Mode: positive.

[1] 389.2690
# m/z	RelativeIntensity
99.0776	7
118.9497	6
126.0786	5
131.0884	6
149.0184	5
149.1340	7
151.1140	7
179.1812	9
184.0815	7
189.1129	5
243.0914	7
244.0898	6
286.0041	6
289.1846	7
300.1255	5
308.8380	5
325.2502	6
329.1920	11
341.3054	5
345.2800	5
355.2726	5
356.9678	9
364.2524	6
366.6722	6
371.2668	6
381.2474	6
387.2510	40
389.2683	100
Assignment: Tentative composition C22H38NaO4+. This ion alone may not settle the call. Retention 506 s.

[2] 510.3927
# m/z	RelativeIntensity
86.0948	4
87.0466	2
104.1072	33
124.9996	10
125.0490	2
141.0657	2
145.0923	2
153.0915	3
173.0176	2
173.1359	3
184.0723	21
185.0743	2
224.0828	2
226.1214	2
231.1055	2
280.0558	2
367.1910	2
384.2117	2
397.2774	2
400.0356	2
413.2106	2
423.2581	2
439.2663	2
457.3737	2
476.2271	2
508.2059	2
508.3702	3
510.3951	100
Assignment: A weak lead: LPC O-18:0, C26H56NO6P, [M+H]+. Retention 506 s.
Fragment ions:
  m/z 104.1072 C5H14NO+
  m/z 124.9996 C2H6O4P+
  m/z 153.0915 C9H13O2+
  m/z 226.1214 C8H21NO4P+
  m/z 510.3951 precursor

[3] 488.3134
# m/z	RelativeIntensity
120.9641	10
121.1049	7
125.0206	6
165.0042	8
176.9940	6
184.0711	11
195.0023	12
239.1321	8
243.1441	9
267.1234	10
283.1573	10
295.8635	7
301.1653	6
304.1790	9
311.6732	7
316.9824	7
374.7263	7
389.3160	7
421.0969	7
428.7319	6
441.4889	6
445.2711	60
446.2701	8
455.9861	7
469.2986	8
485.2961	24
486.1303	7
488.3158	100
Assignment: Composition C23H48NNaO6P+; not identified further. A better scan would help confirm this. Retention 503 s.

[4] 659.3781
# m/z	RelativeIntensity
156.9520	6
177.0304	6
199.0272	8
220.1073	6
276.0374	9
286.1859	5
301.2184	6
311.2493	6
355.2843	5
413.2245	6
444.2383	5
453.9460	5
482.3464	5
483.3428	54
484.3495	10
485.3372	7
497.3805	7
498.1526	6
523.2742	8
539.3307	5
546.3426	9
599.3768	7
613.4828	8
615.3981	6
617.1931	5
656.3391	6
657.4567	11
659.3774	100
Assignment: Tentative composition C35H56NaO10+. A better scan would help confirm this. Retention 501 s.

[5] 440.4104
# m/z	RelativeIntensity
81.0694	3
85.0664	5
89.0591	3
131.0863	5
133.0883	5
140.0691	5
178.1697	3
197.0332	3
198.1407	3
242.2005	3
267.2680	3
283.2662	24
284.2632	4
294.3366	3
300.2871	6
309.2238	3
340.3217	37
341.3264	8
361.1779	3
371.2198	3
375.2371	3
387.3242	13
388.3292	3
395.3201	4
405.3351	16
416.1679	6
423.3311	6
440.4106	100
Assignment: Tentative composition C27H54NO3+. Retention 495 s.

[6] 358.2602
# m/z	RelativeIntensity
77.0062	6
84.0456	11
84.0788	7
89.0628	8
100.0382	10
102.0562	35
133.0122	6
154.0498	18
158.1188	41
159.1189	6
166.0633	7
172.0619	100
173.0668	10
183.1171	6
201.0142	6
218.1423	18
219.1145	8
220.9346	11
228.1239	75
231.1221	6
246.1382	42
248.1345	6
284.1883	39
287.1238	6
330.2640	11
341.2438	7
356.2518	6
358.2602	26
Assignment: Tentative composition C19H36NO5+. A better scan would help confirm this. Retention 478 s.
Fragment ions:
  m/z 84.0456 C4H6NO+
  m/z 102.0562 C4H8NO2+
  m/z 154.0498 C7H8NO3+
  m/z 158.1188 C8H16NO2+
  m/z 172.0619 C7H10NO4+
  m/z 183.1171 C14H15+
  m/z 228.1239 C11H18NO4+
  m/z 330.2640 C18H36NO4+ loss of CO
  m/z 358.2602 precursor

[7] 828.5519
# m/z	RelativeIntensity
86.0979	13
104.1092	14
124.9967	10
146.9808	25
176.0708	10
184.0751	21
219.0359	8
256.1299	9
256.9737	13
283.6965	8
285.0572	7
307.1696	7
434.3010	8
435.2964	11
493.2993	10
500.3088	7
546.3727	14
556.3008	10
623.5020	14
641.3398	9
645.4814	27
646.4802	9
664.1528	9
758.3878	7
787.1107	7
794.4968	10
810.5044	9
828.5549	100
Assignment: Tentative composition C48H79NO8P+. A better scan would help confirm this. Retention 497 s.

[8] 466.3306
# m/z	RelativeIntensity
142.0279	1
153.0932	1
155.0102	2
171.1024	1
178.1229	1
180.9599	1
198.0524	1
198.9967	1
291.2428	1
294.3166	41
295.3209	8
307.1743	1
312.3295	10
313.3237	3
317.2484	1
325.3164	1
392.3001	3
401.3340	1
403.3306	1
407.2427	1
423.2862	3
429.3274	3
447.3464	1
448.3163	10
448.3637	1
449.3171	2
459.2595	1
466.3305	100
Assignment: A weak lead: LPE O-18:1, C23H48NO6P, [M+H]+. A better scan would help confirm this. Retention 502 s.
Fragment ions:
  m/z 294.3166 C20H40N+
  m/z 423.2862 C21H44O6P+ loss of C2H5N
  m/z 466.3305 precursor

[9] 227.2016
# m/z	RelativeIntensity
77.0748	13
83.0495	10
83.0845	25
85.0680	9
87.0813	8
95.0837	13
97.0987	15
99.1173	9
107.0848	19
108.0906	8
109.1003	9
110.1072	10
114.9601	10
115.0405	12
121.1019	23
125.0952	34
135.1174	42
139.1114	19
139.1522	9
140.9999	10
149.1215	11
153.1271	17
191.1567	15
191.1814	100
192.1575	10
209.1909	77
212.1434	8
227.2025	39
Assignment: Composition C14H27O2+; not identified further. Retention 504 s.

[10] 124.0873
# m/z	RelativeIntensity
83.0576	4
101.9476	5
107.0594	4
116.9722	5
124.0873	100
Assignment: Composition C6H10N3+; not identified further. Retention 507 s.

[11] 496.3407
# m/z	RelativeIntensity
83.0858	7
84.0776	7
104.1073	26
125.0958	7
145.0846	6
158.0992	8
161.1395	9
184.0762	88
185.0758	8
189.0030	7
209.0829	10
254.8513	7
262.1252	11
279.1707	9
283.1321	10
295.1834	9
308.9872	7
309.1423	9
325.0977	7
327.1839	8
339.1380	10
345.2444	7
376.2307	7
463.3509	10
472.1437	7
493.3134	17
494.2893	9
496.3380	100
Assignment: By mass alone: 161.1395 C6H17N4O+, 104.1073 C5H14NO+, 83.0858 C6H11+. Possible markers: 104.1073 (choline). Retention 499 s.

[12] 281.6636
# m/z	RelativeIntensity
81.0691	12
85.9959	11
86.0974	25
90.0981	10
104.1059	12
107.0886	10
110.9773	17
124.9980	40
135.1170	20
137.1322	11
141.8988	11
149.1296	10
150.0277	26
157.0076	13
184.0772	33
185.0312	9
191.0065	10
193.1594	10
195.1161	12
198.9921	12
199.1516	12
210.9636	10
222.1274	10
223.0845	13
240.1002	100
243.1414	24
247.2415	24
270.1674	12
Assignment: No confident match or formula. Retention 484 s.

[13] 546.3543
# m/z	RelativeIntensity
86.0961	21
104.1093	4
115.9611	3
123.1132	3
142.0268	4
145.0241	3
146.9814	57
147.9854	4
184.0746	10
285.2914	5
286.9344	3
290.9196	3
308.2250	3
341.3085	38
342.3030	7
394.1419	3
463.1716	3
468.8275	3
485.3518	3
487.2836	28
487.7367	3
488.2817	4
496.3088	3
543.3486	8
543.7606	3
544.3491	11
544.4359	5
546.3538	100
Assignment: Likely the lipid LPC 18:0 (C26H54NO7P, [M+Na]+). Retention 480 s.
Fragment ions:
  m/z 86.0961 C5H12N+
  m/z 146.9814 C2H5NaO4P+
  m/z 341.3085 C24H39N+•
  m/z 342.3030 C20H40NO3+
  m/z 487.2836 C23H45NaO7P+ loss of C3H9N

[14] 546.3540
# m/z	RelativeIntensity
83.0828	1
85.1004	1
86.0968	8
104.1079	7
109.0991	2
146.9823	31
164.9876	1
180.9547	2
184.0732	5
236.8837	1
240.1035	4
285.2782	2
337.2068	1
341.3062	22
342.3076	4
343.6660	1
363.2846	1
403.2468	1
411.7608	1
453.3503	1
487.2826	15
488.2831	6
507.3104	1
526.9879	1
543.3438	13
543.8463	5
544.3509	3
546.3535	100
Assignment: Likely the lipid LPC 18:0 (C26H54NO7P, [M+Na]+). Retention 484 s.
Fragment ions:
  m/z 86.0968 C5H12N+
  m/z 104.1079 C5H14NO+
  m/z 146.9823 C2H5NaO4P+
  m/z 285.2782 C18H37O2+
  m/z 341.3062 C21H41O3+
  m/z 487.2826 C23H45NaO7P+ loss of C3H9N
  m/z 546.3535 precursor

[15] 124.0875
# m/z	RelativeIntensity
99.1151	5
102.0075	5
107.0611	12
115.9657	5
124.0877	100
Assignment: Ion C6H10N3+, likely [M+H]+ of C6H9N3; structure open. Retention 505 s.

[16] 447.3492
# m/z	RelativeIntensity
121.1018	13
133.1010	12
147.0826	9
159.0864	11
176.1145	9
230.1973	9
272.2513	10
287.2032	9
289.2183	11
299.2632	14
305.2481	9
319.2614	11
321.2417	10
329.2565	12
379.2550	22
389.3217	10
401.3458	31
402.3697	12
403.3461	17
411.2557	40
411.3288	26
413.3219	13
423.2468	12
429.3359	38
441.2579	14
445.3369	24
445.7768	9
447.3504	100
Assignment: Tentative composition C28H47O4+. Retention 506 s.

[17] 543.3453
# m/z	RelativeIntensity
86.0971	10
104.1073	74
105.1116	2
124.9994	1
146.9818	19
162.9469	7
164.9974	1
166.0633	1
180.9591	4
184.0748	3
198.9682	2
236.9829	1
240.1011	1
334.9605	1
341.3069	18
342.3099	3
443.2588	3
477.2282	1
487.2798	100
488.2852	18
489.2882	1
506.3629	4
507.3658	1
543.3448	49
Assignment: By mass alone: 104.1073 C5H14NO+, 86.0971 C5H12N+. Possible markers: 104.1073 (choline). Retention 492 s.

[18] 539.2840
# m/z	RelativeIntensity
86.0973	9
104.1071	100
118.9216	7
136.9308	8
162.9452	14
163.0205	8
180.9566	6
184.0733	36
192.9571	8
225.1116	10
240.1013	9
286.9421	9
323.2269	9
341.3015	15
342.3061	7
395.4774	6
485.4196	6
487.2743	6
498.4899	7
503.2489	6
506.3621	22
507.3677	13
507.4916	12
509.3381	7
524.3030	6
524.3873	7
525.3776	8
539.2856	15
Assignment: By mass alone: 104.1071 C5H14NO+, 86.0973 C5H12N+. Possible markers: 104.1071 (choline). Retention 491 s.

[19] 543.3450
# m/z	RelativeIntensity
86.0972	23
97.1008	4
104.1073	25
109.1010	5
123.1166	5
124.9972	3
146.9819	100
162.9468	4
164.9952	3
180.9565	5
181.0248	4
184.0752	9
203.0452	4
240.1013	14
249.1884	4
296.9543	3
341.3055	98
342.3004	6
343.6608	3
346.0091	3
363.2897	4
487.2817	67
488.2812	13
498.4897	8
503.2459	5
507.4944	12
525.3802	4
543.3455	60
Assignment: Mass differences fit C4H8 to 487.2817. By mass alone: 109.1010 C8H13+, 104.1073 C5H14NO+, 86.0972 C5H12N+. Possible markers: 104.1073 (choline). Retention 483 s.

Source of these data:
Organism or sample type: Homo sapiens
Instrument: maXis 4G
Preparation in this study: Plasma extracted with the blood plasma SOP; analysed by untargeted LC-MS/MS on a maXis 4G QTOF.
Clinical group: liver cirrhosis
Material: blood plasma
Title: Nobel twin study blood plasma
